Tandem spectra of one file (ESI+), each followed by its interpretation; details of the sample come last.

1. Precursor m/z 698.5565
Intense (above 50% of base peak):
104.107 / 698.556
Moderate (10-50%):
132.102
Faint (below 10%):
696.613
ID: Best ion formula, uncertain: C40H76NO8+. RT 1237 s.

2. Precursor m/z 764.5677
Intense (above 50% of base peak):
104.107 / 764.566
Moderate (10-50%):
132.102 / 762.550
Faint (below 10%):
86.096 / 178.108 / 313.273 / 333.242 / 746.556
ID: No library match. No confident formula. Small ions: 104.107 C5H14NO+, 86.096 C5H12N+. RT 1103 s.

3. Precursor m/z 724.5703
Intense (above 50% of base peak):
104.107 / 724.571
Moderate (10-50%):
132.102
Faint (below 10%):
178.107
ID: Best ion formula, uncertain: C42H78NO8+. RT 1235 s.

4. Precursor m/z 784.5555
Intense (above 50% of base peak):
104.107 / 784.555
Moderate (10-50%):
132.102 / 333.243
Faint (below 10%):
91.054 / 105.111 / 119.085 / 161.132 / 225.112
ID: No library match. No confident formula. Small ions: 161.132 C12H17+, 119.085 C9H11+, 104.107 C5H14NO+, 91.054 C7H7+. RT 986 s.

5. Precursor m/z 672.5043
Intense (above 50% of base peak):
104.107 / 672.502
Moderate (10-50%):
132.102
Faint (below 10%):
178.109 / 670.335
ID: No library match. Tentative formulas, best first: C37H70NO9+ 0.38. Small ions: 104.107 C5H14NO+. RT 991 s.

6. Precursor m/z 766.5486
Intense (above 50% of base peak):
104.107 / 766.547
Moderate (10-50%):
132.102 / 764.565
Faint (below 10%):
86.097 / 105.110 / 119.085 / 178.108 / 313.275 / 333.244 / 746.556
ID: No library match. No confident formula. Small ions: 104.107 C5H14NO+, 86.097 C5H12N+. RT 1107 s.

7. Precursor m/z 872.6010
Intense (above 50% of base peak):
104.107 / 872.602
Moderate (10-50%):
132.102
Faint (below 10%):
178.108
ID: Best ion formula, uncertain: C54H82NO8+. RT 1203 s.

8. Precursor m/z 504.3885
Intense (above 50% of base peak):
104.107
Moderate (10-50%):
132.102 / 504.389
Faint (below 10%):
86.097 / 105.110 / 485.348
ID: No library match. Tentative formulas, best first: C27H54NO7+ 0.40. Small ions: 104.107 C5H14NO+. RT 838 s.

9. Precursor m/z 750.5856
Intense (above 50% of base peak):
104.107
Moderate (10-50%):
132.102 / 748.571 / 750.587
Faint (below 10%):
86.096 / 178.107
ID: Ion C44H80NO8+, likely [M+H]+ of C44H79NO8; structure open. Likely class: Glycerolipids. RT 1239 s.

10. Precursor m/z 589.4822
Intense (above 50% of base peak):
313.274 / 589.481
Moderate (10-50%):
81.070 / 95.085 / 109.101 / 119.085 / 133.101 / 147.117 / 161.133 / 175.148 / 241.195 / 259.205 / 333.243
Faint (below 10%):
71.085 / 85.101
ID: Ion C37H65O5+, likely [M+H]+ of C37H64O5; structure open. Likely class: Glycerolipids. RT 1231 s.

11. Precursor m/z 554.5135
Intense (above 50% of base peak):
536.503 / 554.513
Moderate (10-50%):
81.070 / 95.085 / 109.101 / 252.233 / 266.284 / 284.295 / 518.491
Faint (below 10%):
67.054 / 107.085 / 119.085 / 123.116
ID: Ion C34H68NO4+, likely [M+H]+ of C34H67NO4; structure open. Likely class: Sphingolipids. RT 1284 s.

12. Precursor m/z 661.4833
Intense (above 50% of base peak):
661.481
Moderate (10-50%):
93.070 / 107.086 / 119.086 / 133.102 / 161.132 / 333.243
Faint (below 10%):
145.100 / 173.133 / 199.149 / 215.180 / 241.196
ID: Best ion formula, uncertain: C43H65O5+. RT 1089 s.

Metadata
Sample origin: Symbiodiniaceae
Mass spectrometer: impact II
Preparation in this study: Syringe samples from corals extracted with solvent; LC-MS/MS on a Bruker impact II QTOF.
Material: cultured algae
Study: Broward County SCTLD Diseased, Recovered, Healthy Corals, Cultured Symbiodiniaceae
